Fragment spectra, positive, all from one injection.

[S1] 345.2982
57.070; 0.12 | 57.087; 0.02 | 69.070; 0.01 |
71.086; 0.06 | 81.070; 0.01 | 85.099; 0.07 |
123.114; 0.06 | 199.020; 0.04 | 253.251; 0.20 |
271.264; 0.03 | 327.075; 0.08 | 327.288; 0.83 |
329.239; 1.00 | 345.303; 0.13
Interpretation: The ion is C20H41O4+. Likely class: Glycerolipids. Retention 190 s.
Peak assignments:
m/z 57.070 C4H9+
m/z 253.251 C17H33O+ loss of C3H8O3
m/z 327.288 C20H39O3+ loss of H2O
m/z 345.303 C20H41O4+ (precursor)

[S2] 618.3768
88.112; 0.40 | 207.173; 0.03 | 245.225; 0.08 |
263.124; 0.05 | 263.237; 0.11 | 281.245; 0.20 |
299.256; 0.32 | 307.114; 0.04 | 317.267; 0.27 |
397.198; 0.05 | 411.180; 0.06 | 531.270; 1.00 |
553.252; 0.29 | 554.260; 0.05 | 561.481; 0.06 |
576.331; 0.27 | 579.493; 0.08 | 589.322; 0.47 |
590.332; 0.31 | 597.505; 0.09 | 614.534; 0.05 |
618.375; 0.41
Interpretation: Neutral losses: C3H6 to 576.331. Low-mass fragments fit 88.112 C5H14N+. No formula scored well. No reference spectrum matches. Retention 172 s.

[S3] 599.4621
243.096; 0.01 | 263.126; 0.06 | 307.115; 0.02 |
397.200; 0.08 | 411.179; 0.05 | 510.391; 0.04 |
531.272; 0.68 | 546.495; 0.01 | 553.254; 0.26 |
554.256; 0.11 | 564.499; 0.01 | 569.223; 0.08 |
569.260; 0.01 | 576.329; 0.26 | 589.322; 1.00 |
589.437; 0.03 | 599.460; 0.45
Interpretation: Ion formula probably C36H64NaO5+. This ion alone may not settle the call. Some main peaks are unassigned, so the spectrum may be mixed. Retention 183 s.

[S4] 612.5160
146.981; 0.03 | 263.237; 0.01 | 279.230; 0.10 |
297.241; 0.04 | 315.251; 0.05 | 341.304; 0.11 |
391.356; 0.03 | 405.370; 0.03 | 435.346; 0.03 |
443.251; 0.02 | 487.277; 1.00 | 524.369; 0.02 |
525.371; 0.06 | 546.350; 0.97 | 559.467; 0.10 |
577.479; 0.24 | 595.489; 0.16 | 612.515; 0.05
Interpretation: Ion formula probably C36H70NO6+. This scan alone may not settle the call. Some main peaks are unassigned, so the spectrum may be mixed. Retention 149 s.

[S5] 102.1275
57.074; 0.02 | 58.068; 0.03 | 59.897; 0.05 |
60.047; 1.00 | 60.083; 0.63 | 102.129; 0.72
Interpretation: Ion formula probably C6H16N+. Some main peaks are unassigned, so the spectrum may be mixed. Retention 177 s.

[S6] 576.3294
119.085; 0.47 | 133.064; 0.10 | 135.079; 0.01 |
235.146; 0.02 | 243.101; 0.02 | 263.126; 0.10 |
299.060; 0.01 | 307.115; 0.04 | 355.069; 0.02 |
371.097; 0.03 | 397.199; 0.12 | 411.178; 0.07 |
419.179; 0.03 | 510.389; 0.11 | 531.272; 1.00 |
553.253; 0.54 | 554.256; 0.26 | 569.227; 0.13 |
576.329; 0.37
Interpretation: Neutral losses: C2H7N to 531.272. Low-mass fragments fit 119.085 C9H11+. No formula scored well. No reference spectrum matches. Retention 182 s.

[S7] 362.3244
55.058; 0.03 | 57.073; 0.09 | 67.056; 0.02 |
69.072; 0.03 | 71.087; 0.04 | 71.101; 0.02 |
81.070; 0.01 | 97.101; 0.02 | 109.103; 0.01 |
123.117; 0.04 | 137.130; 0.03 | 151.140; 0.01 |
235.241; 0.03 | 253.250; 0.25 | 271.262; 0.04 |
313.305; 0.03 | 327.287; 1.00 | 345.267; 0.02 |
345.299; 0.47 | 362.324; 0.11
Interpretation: Probably MG 17:0, C20H40O4, as [M+NH4]+. Retention 205 s.
Peak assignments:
m/z 123.117 C9H15+
m/z 327.287 C20H39O3+ loss of H2O + NH3
m/z 345.299 C20H41O4+ loss of NH3
m/z 362.324 C20H44NO4+ (precursor)

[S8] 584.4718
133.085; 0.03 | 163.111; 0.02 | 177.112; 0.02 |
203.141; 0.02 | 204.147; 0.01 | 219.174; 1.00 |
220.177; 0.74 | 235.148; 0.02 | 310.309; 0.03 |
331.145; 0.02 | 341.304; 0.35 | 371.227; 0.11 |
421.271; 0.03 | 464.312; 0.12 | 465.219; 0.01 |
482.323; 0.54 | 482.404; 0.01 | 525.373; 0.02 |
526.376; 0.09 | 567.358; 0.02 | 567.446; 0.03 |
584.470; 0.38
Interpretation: Ion formula probably C30H66NO9+. This scan alone may not settle the call. Retention 153 s.

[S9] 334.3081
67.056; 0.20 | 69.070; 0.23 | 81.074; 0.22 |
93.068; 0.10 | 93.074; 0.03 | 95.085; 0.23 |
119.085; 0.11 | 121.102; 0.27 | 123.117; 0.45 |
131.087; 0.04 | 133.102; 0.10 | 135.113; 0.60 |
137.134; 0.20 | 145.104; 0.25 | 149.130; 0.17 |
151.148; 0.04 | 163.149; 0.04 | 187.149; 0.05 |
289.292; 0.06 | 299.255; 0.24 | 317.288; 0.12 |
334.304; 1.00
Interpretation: Low-mass fragments fit 123.117 C9H15+, 119.085 C9H11+, 95.085 C7H11+, 69.070 C5H9+. No formula scored well. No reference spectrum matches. Retention 195 s.

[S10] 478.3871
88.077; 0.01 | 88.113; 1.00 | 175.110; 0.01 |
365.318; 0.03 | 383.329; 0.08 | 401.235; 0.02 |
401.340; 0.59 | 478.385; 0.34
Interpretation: Ion formula probably C29H52NO4+. This scan alone may not settle the call. Retention 229 s.
Peak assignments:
m/z 88.113 C5H14N+
m/z 383.329 C27H43O+ loss of C2H9NO3
m/z 401.340 C27H45O2+ loss of C2H7NO2
m/z 478.385 C29H52NO4+ (precursor)

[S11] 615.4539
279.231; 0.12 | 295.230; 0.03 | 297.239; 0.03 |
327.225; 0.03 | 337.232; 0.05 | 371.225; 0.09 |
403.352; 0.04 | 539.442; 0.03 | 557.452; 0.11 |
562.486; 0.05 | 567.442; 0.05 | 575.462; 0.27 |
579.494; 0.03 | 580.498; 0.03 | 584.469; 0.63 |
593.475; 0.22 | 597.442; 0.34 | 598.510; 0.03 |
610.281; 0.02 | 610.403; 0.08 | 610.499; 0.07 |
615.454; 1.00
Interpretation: Ion formula probably C36H64NaO6+. This ion alone may not settle the call. Retention 144 s.

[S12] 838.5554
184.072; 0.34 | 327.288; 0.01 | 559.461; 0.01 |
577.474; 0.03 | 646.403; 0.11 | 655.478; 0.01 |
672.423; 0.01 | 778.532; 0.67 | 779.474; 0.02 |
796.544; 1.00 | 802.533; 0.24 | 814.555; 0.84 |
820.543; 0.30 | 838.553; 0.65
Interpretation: Probably PC 38:6;O2, C46H80NO10P, as [M+H]+. Retention 207 s.
Peak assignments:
m/z 184.072 C5H15NO4P+
m/z 646.403 C33H61NO9P+
m/z 778.532 C44H77NO8P+ loss of C2H4O2
m/z 796.544 C44H79NO9P+ loss of C2H2O
m/z 802.533 C46H77NO8P+ loss of 2 H2O
m/z 820.543 C46H79NO9P+ loss of H2O
m/z 838.553 C46H81NO10P+ (precursor)

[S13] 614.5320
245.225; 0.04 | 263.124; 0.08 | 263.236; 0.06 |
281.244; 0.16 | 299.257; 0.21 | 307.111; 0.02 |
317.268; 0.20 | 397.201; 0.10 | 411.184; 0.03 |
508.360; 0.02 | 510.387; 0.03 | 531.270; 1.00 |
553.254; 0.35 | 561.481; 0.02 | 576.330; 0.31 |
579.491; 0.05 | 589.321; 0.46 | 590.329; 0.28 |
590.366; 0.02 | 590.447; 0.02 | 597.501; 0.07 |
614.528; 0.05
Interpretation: The ion is C36H72NO6+. This scan alone may not settle the call. Some main peaks are unassigned, so the spectrum may be mixed. Retention 172 s.

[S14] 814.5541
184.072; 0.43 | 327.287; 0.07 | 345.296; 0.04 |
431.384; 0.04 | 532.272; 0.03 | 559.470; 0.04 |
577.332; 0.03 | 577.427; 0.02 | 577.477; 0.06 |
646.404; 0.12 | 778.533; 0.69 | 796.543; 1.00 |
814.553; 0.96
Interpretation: Ion formula probably C44H81NO10P+. Retention 206 s.
Peak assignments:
m/z 184.072 C5H15NO4P+
m/z 327.287 C20H39O3+
m/z 559.470 C36H63O4+
m/z 646.404 C33H61NO9P+
m/z 778.533 C44H77NO8P+ loss of 2 H2O
m/z 796.543 C44H79NO9P+ loss of H2O
m/z 814.553 C44H81NO10P+ (precursor)

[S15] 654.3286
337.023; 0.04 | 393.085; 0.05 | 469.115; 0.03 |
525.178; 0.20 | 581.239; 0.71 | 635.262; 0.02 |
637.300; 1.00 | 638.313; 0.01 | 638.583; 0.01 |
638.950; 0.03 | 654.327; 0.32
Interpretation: [M+NH4]+ of C33H50O8P2; best candidate, uncertain: CC(C)(C)c1ccc(OP2(=O)OCC3(CO2)COP(=O)(Oc2ccc(C(C)(C)C)cc2C(C)(C)C)OC3)c(C(C)(C)C)c1. Retention 167 s.
Chance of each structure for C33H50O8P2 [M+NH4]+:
CC(C)(C)c1ccc(OP2(=O)OCC3(CO2)COP(=O)(Oc2ccc(C(C)(C)C)cc2C(C)(C)C)OC3)c(C(C)(C)C)c1: 0.63
something else: 0.37
Peak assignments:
m/z 393.085 C15H23O8P2+
m/z 525.178 C25H35O8P2+
m/z 581.239 C29H43O8P2+ loss of C4H11N
m/z 637.300 C33H51O8P2+ loss of NH3
m/z 654.327 C33H54NO8P2+ (precursor)

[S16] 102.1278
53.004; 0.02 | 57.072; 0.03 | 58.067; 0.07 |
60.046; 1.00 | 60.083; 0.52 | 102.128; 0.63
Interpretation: Ion formula probably C6H16N+. Some main peaks are unassigned, so the spectrum may be mixed. Retention 207 s.

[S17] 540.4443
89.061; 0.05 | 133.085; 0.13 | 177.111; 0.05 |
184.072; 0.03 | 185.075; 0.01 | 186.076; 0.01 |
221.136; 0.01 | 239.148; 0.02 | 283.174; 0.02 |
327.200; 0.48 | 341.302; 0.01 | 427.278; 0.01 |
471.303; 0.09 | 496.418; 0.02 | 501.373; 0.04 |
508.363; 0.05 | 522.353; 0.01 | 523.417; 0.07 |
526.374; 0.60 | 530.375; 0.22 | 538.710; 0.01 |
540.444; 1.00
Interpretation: C28H62NO8+; most likely C28H58O8 as [M+NH4]+. No structure assigned. Retention 148 s.

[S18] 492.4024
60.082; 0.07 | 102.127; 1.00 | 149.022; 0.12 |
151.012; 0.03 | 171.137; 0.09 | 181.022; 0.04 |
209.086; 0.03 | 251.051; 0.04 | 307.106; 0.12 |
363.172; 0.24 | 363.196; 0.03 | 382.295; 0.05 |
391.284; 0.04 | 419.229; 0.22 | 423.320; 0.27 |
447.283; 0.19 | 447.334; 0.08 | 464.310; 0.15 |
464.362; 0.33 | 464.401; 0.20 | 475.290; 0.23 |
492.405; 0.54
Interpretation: Ion formula probably C30H54NO4+. Retention 231 s.

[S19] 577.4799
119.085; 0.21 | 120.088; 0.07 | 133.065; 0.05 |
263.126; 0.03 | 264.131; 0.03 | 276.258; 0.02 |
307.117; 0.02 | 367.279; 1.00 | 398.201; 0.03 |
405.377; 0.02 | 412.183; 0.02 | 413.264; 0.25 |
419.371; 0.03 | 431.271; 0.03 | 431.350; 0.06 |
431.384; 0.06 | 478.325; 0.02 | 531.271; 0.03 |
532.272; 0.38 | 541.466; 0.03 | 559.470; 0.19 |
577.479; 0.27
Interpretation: Ion formula probably C36H65O5+. This scan alone may not settle the call. Some main peaks are unassigned, so the spectrum may be mixed. Retention 188 s.

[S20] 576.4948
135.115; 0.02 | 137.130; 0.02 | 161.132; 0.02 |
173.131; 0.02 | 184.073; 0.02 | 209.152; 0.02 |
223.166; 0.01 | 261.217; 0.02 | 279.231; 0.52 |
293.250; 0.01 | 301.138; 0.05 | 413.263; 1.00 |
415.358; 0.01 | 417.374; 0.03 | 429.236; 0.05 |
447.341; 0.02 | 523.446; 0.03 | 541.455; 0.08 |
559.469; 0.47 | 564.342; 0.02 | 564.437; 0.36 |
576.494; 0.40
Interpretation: Ion formula probably C36H66NO4+. Retention 241 s.

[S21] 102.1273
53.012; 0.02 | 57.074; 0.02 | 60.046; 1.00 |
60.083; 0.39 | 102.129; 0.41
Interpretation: Ion formula probably C6H16N+. Some main peaks are unassigned, so the spectrum may be mixed. Retention 223 s.

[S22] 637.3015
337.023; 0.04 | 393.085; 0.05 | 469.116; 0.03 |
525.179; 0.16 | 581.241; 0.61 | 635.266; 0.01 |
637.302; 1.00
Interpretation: Ion formula probably C33H51O8P2+. This ion alone may not settle the call. Retention 160 s.
Peak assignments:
m/z 337.023 C11H15O8P2+
m/z 393.085 C15H23O8P2+
m/z 469.116 C21H27O8P2+
m/z 525.179 C25H35O8P2+
m/z 581.241 C29H43O8P2+ loss of C4H8
m/z 637.302 C33H51O8P2+ (precursor)

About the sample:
Sample origin: Homo sapiens
Material: plasma
Project: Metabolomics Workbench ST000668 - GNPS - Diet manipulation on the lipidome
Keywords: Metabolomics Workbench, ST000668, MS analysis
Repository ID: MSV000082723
